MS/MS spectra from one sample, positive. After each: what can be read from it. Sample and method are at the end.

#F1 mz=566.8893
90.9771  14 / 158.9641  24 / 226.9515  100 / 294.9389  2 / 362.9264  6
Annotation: Likely inorganic or metal-containing ion. (p = 0.80). Retention 106 s.

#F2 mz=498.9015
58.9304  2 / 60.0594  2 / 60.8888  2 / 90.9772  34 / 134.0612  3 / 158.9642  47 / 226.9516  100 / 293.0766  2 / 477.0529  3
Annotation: Reads as salt cluster ion (C7H3O10F6Na6+). (p = 0.96). Retention 107 s.

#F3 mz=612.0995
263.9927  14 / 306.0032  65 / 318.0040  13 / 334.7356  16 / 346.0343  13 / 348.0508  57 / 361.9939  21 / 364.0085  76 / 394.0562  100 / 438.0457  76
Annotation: Tentative formulas, best first: C23H27NNaO15S+ (score 0.54, explains 87%). If right, neutral C23H27NO15S, [M+Na]+. Under C23H27NNaO15S+: peaks explained: 364.0085 C13H11NNaO8S+, 361.9939 C13H9NNaO8S+, 348.0508 C14H15NNaO6S+, 346.0343 C14H13NNaO6S+, 263.9927 C9H7NNaO5S+. Retention 114 s.

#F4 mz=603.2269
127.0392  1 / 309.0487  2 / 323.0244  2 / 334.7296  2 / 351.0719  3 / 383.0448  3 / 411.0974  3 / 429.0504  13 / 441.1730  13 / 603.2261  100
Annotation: Precursor loses C6H10O5 to 441.1730. Fragments with one fitting formula: 127.0392 C6H7O3+. Retention 116 s.

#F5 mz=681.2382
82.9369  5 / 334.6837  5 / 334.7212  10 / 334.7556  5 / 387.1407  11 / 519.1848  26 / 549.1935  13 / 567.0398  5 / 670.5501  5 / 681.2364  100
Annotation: Ion formula probably C30H42NaO16+. This scan alone may not settle the call. Retention 118 s.

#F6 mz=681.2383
300.2461  5 [C21H32O+•] / 387.1405  10 [C19H24NaO7+] / 483.3986  5 / 519.1848  41 [C24H32NaO11+] / 527.6127  5 / 549.1960  16 / 681.2374  100 [precursor]
Annotation: Likely formula C30H42O16 ([M+Na]+, ion C30H42NaO16+). (p = 0.75). Retention 120 s.

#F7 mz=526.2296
85.0290  3 / 137.0598  17 [C8H9O2+] / 149.0598  3 / 151.0756  20 [C9H11O2+] / 166.0865  3 / 175.0759  10 [C11H11O2+] / 271.0969  9 [C16H15O4+] / 273.1126  12 [C16H17O4+] / 299.1279  30 [C18H19O4+] / 317.1385  100 [C18H21O5+]
Annotation: [M+NH4]+ of C25H32O11; a weak lead is 4,7'-Epoxy-3'-methoxy-4',5,9,9'-lignanetetrol 9'-glucoside, COc1cc(C2Oc3c(O)cc(CCCO)cc3C2COC2OC(CO)C(O)C(O)C2O)ccc1O or something close to it. Class: 2-arylbenzofuran flavonoids. (p = 0.52). Retention 122 s.
Chance of each structure for C25H32O11 [M+NH4]+: 0.28 4,7'-Epoxy-3'-methoxy-4',5,9,9'-lignanetetrol 9'-glucoside, COc1cc(C2Oc3c(O)cc(CCCO)cc3C2COC2OC(CO)C(O)C(O)C2O)ccc1O; 0.04 Massonianoside D, COc1cc(C2Oc3c(O)cc(CCCO)cc3C2CO)ccc1OC1OC(CO)C(O)C(O)C1O; 0.68 something else

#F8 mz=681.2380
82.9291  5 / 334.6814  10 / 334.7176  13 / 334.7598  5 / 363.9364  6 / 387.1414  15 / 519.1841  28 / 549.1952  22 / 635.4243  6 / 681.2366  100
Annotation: Ion formula probably C30H42NaO16+. This scan alone may not settle the call. Retention 124 s.

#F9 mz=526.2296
85.0290  3 / 137.0598  15 [C8H9O2+] / 145.0495  2 / 149.0602  4 [C9H9O2+] / 151.0754  21 [C9H11O2+] / 175.0756  9 [C11H11O2+] / 271.0967  8 [C16H15O4+] / 273.1122  12 [C16H17O4+] / 299.1275  30 [C18H19O4+] / 317.1386  100 [C18H21O5+]
Annotation: [M+NH4]+ of C25H32O11; a weak lead is 4,7'-Epoxy-3'-methoxy-4',5,9,9'-lignanetetrol 9'-glucoside, COc1cc(C2Oc3c(O)cc(CCCO)cc3C2COC2OC(CO)C(O)C(O)C2O)ccc1O or something close to it. (p = 0.52). Retention 124 s.
Chance of each structure for C25H32O11 [M+NH4]+: 0.28 4,7'-Epoxy-3'-methoxy-4',5,9,9'-lignanetetrol 9'-glucoside, COc1cc(C2Oc3c(O)cc(CCCO)cc3C2COC2OC(CO)C(O)C(O)C2O)ccc1O; 0.04 Massonianoside D, COc1cc(C2Oc3c(O)cc(CCCO)cc3C2CO)ccc1OC1OC(CO)C(O)C(O)C1O; 0.68 something else

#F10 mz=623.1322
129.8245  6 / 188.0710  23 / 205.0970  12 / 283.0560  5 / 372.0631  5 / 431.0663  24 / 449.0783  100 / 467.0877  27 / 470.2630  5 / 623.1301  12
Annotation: Tentative formulas, best first: C19H32N2O19P+ (score 0.14, explains 71%). Retention 125 s.

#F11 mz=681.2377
387.1426  10 / 461.9392  6 / 519.1853  22 [C24H32NaO11+] / 549.1916  17 / 588.6125  8 / 681.2376  100 [precursor]
Annotation: Ion formula probably C30H42NaO16+. (p = 0.52). Retention 125 s.

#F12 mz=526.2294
85.0289  4 [C4H5O2+] / 127.0389  3 / 137.0599  18 [C8H9O2+] / 149.0595  3 / 151.0755  24 [C9H11O2+] / 175.0755  13 [C11H11O2+] / 271.0955  8 [C16H15O4+] / 273.1129  8 [C16H17O4+] / 299.1281  34 [C18H19O4+] / 317.1385  100 [C18H21O5+]
Annotation: [M+NH4]+ of C25H32O11; a weak lead is 4,7'-Epoxy-3'-methoxy-4',5,9,9'-lignanetetrol 9'-glucoside, COc1cc(C2Oc3c(O)cc(CCCO)cc3C2COC2OC(CO)C(O)C(O)C2O)ccc1O or something close to it. Class: 2-arylbenzofuran flavonoids. (p = 0.52). Retention 125 s.
Chance of each structure for C25H32O11 [M+NH4]+: 0.28 4,7'-Epoxy-3'-methoxy-4',5,9,9'-lignanetetrol 9'-glucoside, COc1cc(C2Oc3c(O)cc(CCCO)cc3C2COC2OC(CO)C(O)C(O)C2O)ccc1O; 0.04 Massonianoside D, COc1cc(C2Oc3c(O)cc(CCCO)cc3C2CO)ccc1OC1OC(CO)C(O)C(O)C1O; 0.68 something else

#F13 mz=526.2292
85.0290  5 [C4H5O2+] / 127.0386  4 / 137.0594  17 [C8H9O2+] / 151.0753  19 [C9H11O2+] / 175.0752  13 [C11H11O2+] / 193.0878  5 / 271.0969  12 [C16H15O4+] / 273.1124  10 [C16H17O4+] / 299.1283  28 [C18H19O4+] / 317.1387  100 [C18H21O5+]
Annotation: [M+NH4]+ of C25H32O11; a weak lead is 4,7'-Epoxy-3'-methoxy-4',5,9,9'-lignanetetrol 9'-glucoside, COc1cc(C2Oc3c(O)cc(CCCO)cc3C2COC2OC(CO)C(O)C(O)C2O)ccc1O or something close to it. (p = 0.52). Retention 126 s.
Chance of each structure for C25H32O11 [M+NH4]+: 0.28 4,7'-Epoxy-3'-methoxy-4',5,9,9'-lignanetetrol 9'-glucoside, COc1cc(C2Oc3c(O)cc(CCCO)cc3C2COC2OC(CO)C(O)C(O)C2O)ccc1O; 0.04 Massonianoside D, COc1cc(C2Oc3c(O)cc(CCCO)cc3C2CO)ccc1OC1OC(CO)C(O)C(O)C1O; 0.68 something else

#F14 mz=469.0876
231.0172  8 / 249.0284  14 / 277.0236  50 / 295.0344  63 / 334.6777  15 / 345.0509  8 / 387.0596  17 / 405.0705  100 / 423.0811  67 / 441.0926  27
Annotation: Precursor loses CO to 441.0926, CH2O2 to 423.0811, CH2O2 + H2O to 405.0705. Tentative formulas, best first: C22H17N2O10+ (score 0.68, explains 79%); C18H23NaO11P+ (score 0.20, explains 82%). If right, neutral C22H16N2O10, [M+H]+. Under C22H17N2O10+: main product ions: 441.0926 C21H17N2O9+, 423.0811 C21H15N2O8+, 405.0705 C21H13N2O7+. Retention 127 s.

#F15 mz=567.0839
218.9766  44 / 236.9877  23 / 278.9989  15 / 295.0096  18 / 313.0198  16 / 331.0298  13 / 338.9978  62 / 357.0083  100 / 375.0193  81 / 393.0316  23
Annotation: Tentative formulas, best first: C20H23O19+ (score 0.81, explains 93%). If right, neutral C20H22O19, [M+H]+. Under C20H23O19+: main product ions: 393.0316 C13H13O14+, 375.0193 C13H11O13+, 357.0083 C13H9O12+, 338.9978 C13H7O11+, 331.0298 C12H11O11+, 313.0198 C12H9O10+, 295.0096 C12H7O9+, 278.9989 C8H7O11+, 236.9877 C6H5O10+. Retention 131 s.

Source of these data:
Species: Pinus banksiana
Instrument: Orbitrap Fusion
Study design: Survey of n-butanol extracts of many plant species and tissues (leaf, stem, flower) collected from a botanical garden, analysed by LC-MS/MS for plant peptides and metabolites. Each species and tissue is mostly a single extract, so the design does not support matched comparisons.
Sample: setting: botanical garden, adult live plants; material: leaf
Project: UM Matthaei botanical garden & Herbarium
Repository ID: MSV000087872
